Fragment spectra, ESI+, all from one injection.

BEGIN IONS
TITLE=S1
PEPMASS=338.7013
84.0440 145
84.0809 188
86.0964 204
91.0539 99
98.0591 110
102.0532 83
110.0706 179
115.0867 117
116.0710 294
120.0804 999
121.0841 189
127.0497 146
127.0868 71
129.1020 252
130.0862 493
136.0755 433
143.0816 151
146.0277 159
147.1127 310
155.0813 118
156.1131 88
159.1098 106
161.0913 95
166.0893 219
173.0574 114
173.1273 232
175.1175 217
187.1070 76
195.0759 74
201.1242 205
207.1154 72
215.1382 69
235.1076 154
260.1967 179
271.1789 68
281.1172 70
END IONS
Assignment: Low-mass fragments fit 116.0710 C5H10NO2+, 115.0867 C5H11N2O+, 102.0532 C4H8NO2+, 86.0964 C5H12N+, 84.0809 C5H10N+. Commonly read as 86.0964 (leucine or isoleucine immonium), 84.0809 (lysine or pipecolate immonium), though other structures fit. No confident formula. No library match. Eluted at 3.2 min.

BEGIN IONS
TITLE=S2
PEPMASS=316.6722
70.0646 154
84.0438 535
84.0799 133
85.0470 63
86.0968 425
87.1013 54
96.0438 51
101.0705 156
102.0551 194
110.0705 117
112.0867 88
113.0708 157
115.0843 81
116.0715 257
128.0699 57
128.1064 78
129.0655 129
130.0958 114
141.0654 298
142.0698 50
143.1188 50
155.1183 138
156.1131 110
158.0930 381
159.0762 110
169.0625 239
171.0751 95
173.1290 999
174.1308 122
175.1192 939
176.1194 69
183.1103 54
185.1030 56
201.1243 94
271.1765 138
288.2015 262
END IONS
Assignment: Low-mass fragments fit 116.0715 C5H10NO2+, 102.0551 C4H8NO2+, 101.0705 C4H9N2O+, 86.0968 C5H12N+, 84.0799 C5H10N+, 70.0646 C4H8N+. Commonly read as 86.0968 (leucine or isoleucine immonium), 70.0646 (proline immonium), though other structures fit. No confident formula. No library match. Eluted at 3.0 min.

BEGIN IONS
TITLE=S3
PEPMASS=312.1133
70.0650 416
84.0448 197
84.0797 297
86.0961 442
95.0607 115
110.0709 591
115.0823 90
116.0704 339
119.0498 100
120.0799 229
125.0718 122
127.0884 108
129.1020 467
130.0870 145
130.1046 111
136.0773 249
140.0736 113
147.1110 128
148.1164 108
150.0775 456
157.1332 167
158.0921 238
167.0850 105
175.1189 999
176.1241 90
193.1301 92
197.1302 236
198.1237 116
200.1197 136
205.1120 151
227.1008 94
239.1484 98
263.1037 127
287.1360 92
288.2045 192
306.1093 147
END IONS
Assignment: Low-mass fragments fit 147.1110 C6H15N2O2+, 116.0704 C5H10NO2+, 95.0607 C5H7N2+, 86.0961 C5H12N+, 84.0797 C5H10N+, 84.0448 C4H6NO+, 70.0650 C4H8N+. Commonly read as 86.0961 (leucine or isoleucine immonium), 84.0797 (lysine or pipecolate immonium), 84.0448 (glutamate or glutamine fragment), though other structures fit. No confident formula. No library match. Eluted at 3.0 min.

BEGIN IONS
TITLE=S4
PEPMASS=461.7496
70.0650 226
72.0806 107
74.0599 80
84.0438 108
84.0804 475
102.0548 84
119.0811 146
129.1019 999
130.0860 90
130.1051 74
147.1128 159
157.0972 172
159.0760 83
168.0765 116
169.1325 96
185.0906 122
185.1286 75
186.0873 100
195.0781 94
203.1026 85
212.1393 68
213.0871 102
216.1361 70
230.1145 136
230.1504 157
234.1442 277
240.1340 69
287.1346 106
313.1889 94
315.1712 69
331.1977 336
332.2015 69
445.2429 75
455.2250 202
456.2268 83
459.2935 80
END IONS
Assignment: Low-mass fragments fit 102.0548 C4H8NO2+, 84.0804 C5H10N+, 74.0599 C3H8NO+, 72.0806 C4H10N+, 70.0650 C4H8N+. Commonly read as 84.0804 (lysine or pipecolate immonium), 70.0650 (proline immonium), though other structures fit. No confident formula. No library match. Eluted at 3.2 min.

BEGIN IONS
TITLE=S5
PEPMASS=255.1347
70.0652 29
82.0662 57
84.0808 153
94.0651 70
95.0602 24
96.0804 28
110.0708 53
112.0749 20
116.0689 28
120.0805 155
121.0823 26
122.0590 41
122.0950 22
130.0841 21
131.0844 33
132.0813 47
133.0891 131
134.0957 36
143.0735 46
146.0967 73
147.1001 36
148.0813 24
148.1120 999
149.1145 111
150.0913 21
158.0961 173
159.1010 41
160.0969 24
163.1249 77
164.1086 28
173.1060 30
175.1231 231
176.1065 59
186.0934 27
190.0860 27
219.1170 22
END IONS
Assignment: Ion C12H19N2O4+, likely [M+H]+ of C12H18N2O4; structure open. Eluted at 3.0 min.
Candidates for C12H18N2O4 [M+H]+, with the chance of each: pyrraline, NC(CCCCn1c(C=O)ccc1CO)C(=O)O, p=0.30; not listed, p=0.70
Peak assignments: 82.0662 C5H8N+; 84.0808 C5H10N+; 94.0651 C6H8N+; 120.0805 C8H10N+; 122.0590 C7H8NO+; 132.0813 C9H10N+; 146.0967 C10H12N+; 148.1120 C10H14N+; 158.0961 C11H12N+; 175.1231 C11H15N2+; 176.1065 C11H14NO+

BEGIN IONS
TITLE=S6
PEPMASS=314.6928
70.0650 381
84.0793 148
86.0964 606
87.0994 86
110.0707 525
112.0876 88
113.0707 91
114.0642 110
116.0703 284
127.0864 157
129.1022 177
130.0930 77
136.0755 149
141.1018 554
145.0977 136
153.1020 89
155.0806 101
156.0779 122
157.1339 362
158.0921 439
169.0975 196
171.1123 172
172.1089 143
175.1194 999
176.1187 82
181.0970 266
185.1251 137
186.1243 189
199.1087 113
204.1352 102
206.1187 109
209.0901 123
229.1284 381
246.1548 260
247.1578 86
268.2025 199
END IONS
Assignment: Low-mass fragments fit 114.0642 C4H8N3O+, 86.0964 C5H12N+, 84.0793 C5H10N+, 70.0650 C4H8N+. Commonly read as 86.0964 (leucine or isoleucine immonium), 70.0650 (proline immonium), though other structures fit. No confident formula. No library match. Eluted at 3.1 min.

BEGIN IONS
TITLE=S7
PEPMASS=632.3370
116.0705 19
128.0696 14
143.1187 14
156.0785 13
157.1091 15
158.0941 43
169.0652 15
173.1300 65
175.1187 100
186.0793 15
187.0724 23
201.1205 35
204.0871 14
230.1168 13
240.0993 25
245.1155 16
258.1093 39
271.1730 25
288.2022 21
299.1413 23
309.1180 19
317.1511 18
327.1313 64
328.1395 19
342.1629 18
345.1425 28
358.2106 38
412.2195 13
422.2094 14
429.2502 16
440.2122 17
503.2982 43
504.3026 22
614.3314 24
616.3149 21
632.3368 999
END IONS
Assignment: Neutral losses: H2O to 614.3314, C5H7NO3 to 503.2982. Low-mass fragments fit 116.0705 C5H10NO2+. No confident formula. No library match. Eluted at 3.0 min.

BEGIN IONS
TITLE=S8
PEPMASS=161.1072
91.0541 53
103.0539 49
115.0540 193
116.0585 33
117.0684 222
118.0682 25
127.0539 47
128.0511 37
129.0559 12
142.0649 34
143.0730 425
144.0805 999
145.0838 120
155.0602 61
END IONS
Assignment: Likely Tryptamine, NCCc1c[nH]c2ccccc12 (C10H12N2, [M+H]+). Eluted at 3.0 min.
Candidates for C10H12N2 [M+H]+, with the chance of each: Tryptamine, NCCc1c[nH]c2ccccc12, p=0.83; not listed, p=0.17
Peak assignments: 91.0541 C7H7+; 103.0539 C8H7+; 115.0540 C9H7+; 117.0684 C9H9+; 144.0805 C10H10N+

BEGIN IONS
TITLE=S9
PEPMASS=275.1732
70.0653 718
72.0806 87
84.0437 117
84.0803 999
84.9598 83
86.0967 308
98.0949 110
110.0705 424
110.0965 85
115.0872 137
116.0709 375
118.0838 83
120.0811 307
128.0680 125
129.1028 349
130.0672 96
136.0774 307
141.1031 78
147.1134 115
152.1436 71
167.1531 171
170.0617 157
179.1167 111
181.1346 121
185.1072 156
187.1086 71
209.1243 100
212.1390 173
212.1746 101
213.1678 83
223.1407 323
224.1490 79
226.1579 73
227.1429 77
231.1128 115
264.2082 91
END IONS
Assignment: Low-mass fragments fit 152.1436 C10H18N+, 116.0709 C5H10NO2+, 115.0872 C5H11N2O+, 98.0949 C6H12N+, 86.0967 C5H12N+, 84.0803 C5H10N+, 72.0806 C4H10N+, 70.0653 C4H8N+. Commonly read as 86.0967 (leucine or isoleucine immonium), 84.0803 (lysine or pipecolate immonium), 70.0653 (proline immonium), though other structures fit. Ranked ion formulas (unconfirmed): C16H23N2O2+ 0.17. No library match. Eluted at 3.1 min.

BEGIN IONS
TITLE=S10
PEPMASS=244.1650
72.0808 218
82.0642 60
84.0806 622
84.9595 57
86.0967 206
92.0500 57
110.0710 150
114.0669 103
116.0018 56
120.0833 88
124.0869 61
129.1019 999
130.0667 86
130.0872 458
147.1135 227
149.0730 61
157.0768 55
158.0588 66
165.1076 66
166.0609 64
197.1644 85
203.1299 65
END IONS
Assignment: Ion C11H22N3O3+, likely [M+H]+ of C11H21N3O3; structure open. Class: Carboxylic acids and derivatives. Eluted at 3.1 min.
Candidates for C11H21N3O3 [M+H]+, with the chance of each: prolyllysine, NCCCCC(NC(=O)C1CCCN1)C(=O)O, p=0.16; not listed, p=0.84
Peak assignments: 72.0808 C4H10N+; 82.0642 C5H8N+; 84.0806 C5H10N+; 86.0967 C5H12N+; 92.0500 C6H6N+; 110.0710 C5H8N3+; 114.0669 C4H8N3O+; 124.0869 C6H10N3+; 129.1019 C6H13N2O+; 130.0667 C9H8N+; 130.0872 C6H12NO2+; 147.1135 C6H15N2O2+

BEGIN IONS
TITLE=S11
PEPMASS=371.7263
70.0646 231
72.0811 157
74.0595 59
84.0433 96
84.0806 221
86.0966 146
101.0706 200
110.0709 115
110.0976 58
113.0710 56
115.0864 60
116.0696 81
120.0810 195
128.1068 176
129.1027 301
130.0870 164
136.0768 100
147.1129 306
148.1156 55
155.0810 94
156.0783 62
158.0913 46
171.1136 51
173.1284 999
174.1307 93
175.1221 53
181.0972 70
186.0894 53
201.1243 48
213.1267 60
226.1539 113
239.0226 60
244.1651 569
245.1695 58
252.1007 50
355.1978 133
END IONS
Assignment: Low-mass fragments fit 120.0810 C8H10N+, 116.0696 C5H10NO2+, 115.0864 C5H11N2O+, 110.0976 C7H12N+, 101.0706 C4H9N2O+, 86.0966 C5H12N+, 84.0806 C5H10N+, 74.0595 C3H8NO+, 72.0811 C4H10N+, 70.0646 C4H8N+. Commonly read as 120.0810 (phenylalanine immonium), 84.0806 (lysine or pipecolate immonium), 70.0646 (proline immonium), though other structures fit. No confident formula. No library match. Eluted at 3.2 min.

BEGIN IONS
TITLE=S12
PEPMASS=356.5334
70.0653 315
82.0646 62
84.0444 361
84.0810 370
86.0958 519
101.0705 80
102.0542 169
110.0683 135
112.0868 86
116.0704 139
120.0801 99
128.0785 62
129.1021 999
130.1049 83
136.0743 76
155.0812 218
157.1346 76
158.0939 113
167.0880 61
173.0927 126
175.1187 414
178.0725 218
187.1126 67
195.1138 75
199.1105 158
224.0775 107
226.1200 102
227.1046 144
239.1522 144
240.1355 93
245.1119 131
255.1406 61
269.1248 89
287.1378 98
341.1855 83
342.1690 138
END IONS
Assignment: Low-mass fragments fit 116.0704 C5H10NO2+, 102.0542 C4H8NO2+, 101.0705 C4H9N2O+, 86.0958 C5H12N+, 84.0810 C5H10N+, 70.0653 C4H8N+. Commonly read as 86.0958 (leucine or isoleucine immonium), 84.0810 (lysine or pipecolate immonium), 70.0653 (proline immonium), though other structures fit. No confident formula. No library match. Eluted at 3.1 min.

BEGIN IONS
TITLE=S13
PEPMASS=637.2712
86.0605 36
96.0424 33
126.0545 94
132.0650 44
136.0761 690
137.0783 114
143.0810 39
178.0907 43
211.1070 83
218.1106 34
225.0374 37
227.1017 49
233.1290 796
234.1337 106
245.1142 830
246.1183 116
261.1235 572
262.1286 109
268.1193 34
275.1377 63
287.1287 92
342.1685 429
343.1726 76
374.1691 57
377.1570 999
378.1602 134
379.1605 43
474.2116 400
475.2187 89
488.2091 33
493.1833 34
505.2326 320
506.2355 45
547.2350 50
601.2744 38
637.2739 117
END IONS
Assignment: Ion C29H41N4O12+, likely [M+H]+ of C29H40N4O12; structure open. Eluted at 2.9 min.
Peak assignments: 126.0545 C6H8NO2+; 132.0650 C5H10NO3+; 136.0761 C8H10NO+; 211.1070 C10H15N2O3+; 227.1017 C10H15N2O4+; 233.1290 C13H17N2O2+; 261.1235 C14H17N2O3+; 275.1377 C15H19N2O3+; 475.2187 C23H31N4O7+; 505.2326 C24H33N4O8+; 547.2350 C26H35N4O9+; 637.2739 C29H41N4O12+ (precursor)

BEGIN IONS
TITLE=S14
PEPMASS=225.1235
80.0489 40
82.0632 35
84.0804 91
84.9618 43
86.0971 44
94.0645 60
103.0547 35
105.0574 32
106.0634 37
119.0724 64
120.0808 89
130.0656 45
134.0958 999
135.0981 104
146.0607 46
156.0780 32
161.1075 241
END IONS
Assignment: Ion formula probably C11H17N2O3+. Eluted at 3.2 min.
Peak assignments: 84.0804 C5H10N+; 86.0971 C5H12N+; 94.0645 C6H8N+; 120.0808 C8H10N+; 130.0656 C9H8N+; 134.0958 C9H12N+; 146.0607 C9H8NO+; 161.1075 C10H13N2+

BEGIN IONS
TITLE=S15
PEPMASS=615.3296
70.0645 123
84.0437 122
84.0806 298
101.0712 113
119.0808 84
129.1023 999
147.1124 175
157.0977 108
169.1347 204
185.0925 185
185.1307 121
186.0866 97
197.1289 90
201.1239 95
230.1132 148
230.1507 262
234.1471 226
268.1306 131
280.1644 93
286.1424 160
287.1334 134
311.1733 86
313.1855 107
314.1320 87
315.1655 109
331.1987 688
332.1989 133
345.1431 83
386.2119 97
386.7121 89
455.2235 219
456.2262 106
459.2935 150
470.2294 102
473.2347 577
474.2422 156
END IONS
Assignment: Ion formula probably C27H47N6O10+. This scan alone may not settle the call. Eluted at 3.2 min.
Peak assignments: 70.0645 C4H8N+; 84.0437 C4H6NO+; 84.0806 C5H10N+; 101.0712 C4H9N2O+; 119.0808 C4H11N2O2+; 129.1023 C6H13N2O+; 147.1124 C6H15N2O2+; 157.0977 C7H13N2O2+; 169.1347 C9H17N2O+; 185.0925 C8H13N2O3+; 185.1307 C14H17+; 186.0866 C7H12N3O3+; 197.1289 C10H17N2O2+; 201.1239 C9H17N2O3+; 230.1132 C9H16N3O4+; 280.1644 C14H22N3O3+; 345.1431 C13H21N4O7+; 470.2294 C25H32N3O6+

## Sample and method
Source given for the study: Acinonyx jubatus
Mass spectrometer: maXis
Method: C18 positive ESI maXis
Dataset: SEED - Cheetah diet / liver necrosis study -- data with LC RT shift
